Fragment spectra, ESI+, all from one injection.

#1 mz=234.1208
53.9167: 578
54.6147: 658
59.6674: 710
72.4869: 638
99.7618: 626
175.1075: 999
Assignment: The ion is C10H17N3NaO2+. This ion alone may not settle the call. Some main peaks are unassigned, so the spectrum may be mixed. RT = 602 s Collision energy 50.

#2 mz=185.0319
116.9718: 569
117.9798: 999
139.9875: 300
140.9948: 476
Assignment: The ion is C5H10KN2O3+. This ion alone may not settle the call. Some main peaks are unassigned, so the spectrum may be mixed. RT = 603 s Collision energy 50.

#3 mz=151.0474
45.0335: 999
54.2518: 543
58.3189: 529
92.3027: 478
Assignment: Ion formula probably C5H8N2NaO2+. This ion alone may not settle the call. Some main peaks are unassigned, so the spectrum may be mixed. RT = 603 s Collision energy 50.

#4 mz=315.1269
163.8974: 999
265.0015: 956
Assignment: The ion is C10H20N4NaO6+. This ion alone may not settle the call. Some main peaks are unassigned, so the spectrum may be mixed. RT = 603 s Collision energy 50.

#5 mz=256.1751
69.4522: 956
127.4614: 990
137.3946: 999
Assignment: Ion formula probably C10H26NO6+. This ion alone may not settle the call. Some main peaks are unassigned, so the spectrum may be mixed. RT = 603 s Collision energy 50.

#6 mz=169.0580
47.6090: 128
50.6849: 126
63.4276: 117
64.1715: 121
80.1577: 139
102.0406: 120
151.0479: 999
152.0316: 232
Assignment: Likely formula C5H10N2O3 ([M+Na]+, ion C5H10N2NaO3+). RT = 603 s Collision energy 50.
Peak assignments: m/z 151.0479 C5H8N2NaO2+; m/z 152.0316 C5H7NNaO3+
Structure candidates for C5H10N2O3 [M+Na]+, most likely first: Glutamine, NC(=O)CCC(N)C(=O)O: 37%; not listed: 63%

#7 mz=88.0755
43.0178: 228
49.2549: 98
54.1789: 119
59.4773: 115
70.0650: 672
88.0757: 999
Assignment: The ion is C4H10NO+. Possibly formed in the source. RT = 604 s Collision energy 50.
Peak assignments: m/z 43.0178 C2H3O+; m/z 70.0650 C4H8N+; m/z 88.0757 C4H10NO+ precursor

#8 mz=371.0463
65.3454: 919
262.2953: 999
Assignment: Likely inorganic or metal-containing ion. This scan alone may not settle the call. RT = 604 s Collision energy 50.

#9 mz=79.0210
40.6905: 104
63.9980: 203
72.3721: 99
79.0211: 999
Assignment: The ion is C2H7OS+. This scan alone may not settle the call. RT = 604 s Collision energy 50.

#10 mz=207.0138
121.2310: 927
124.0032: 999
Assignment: Ion formula probably C5H9KN2NaO3+. This ion alone may not settle the call. RT = 604 s Collision energy 50.

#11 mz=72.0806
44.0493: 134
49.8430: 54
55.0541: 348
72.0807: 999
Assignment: Likely formula C4H9N ([M+H]+, ion C4H10N+). RT = 605 s Collision energy 50.
Peak assignments: m/z 44.0493 C2H6N+; m/z 55.0541 C4H7+; m/z 72.0807 C4H10N+ precursor
Structure candidates, most likely first: Pyrrolidine, C1CCNC1 as [M+H]+: 22%; 1-aminobutan-2-ol, CCC(O)CN as [M+H-H2O]+: 3%; not listed: 75%

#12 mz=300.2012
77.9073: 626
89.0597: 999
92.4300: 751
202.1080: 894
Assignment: Ion formula probably C12H30NO7+. This ion alone may not settle the call. RT = 605 s Collision energy 50.
Peak assignments: m/z 89.0597 C4H9O2+; m/z 202.1080 C9H16NO4+

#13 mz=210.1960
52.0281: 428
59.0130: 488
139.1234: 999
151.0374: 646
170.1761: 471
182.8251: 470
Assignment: The ion is C12H24N3+. This scan alone may not settle the call. Some main peaks are unassigned, so the spectrum may be mixed. RT = 605 s Collision energy 50.

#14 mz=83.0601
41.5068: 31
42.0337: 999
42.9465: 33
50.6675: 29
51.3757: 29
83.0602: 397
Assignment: The ion is C4H7N2+. This scan alone may not settle the call. RT = 606 s Collision energy 50.
Peak assignments: m/z 42.0337 C2H4N+; m/z 83.0602 C4H7N2+ precursor

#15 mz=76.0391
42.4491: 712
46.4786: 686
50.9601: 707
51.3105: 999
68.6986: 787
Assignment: Ion formula probably C2H6NO2+. This scan alone may not settle the call. Some main peaks are unassigned, so the spectrum may be mixed. RT = 606 s Collision energy 50.

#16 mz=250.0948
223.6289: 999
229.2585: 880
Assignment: The ion is C10H17KN3O2+. This ion alone may not settle the call. Some main peaks are unassigned, so the spectrum may be mixed. RT = 606 s Collision energy 50.

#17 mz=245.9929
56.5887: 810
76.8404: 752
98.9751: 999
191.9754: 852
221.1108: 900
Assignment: Likely inorganic or metal-containing ion. This scan alone may not settle the call. RT = 606 s Collision energy 50.

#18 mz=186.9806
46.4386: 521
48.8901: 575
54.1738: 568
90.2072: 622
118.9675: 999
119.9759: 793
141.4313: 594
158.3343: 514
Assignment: Likely inorganic or metal-containing ion. This scan alone may not settle the call. RT = 606 s Collision energy 50.

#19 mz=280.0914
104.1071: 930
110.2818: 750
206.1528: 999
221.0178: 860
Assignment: Likely Glycero-3-phosphocholine, C[N+](C)(C)CCOP(=O)([O-])OCC(O)CO (C8H20NO6P, [M+Na]+). Class: Glycerophospholipids. The spectrum may be mixed. RT = 607 s Collision energy 50.
Peak assignments: m/z 104.1071 C5H14NO+ choline; m/z 221.0178 C5H11NaO6P+ from *CCOP(=O)([O-])OCC(O)CO
Structure candidates for C8H20NO6P [M+Na]+, most likely first: Glycero-3-phosphocholine, C[N+](C)(C)CCOP(=O)([O-])OCC(O)CO: 86%; beta-glycerylphosphocholine, C[N+](C)(C)CCOP(=O)([O-])OC(CO)CO: 6%; not listed: 8%

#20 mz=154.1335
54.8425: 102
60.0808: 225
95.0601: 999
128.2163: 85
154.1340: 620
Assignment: The ion is C8H16N3+. Possibly formed in the source. RT = 607 s Collision energy 50.
Peak assignments: m/z 60.0808 C3H10N+; m/z 95.0601 C5H7N2+; m/z 154.1340 C8H16N3+ precursor

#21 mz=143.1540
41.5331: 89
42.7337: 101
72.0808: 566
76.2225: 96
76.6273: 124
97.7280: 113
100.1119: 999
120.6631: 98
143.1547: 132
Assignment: The ion is C8H19N2+. RT = 607 s Collision energy 50.
Peak assignments: m/z 72.0808 C4H10N+; m/z 100.1119 C6H14N+; m/z 143.1547 C8H19N2+ precursor

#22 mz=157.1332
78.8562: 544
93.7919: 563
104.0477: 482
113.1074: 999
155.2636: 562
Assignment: The ion is C8H17N2O+. This scan alone may not settle the call. Some main peaks are unassigned, so the spectrum may be mixed. RT = 607 s Collision energy 50.

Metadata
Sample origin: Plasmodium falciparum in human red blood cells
Instrument: Thermo Orbitrap Exploris 240
Sample metadata: health: infected; time: 8 h; treatment: vehicle (DMSO); strain: PfD7-GFP; material: red blood cells; chromatography: HILIC; Atlantis Premier BEH Z-HILIC (100 x 2.1mm, 1.7um)
Dataset: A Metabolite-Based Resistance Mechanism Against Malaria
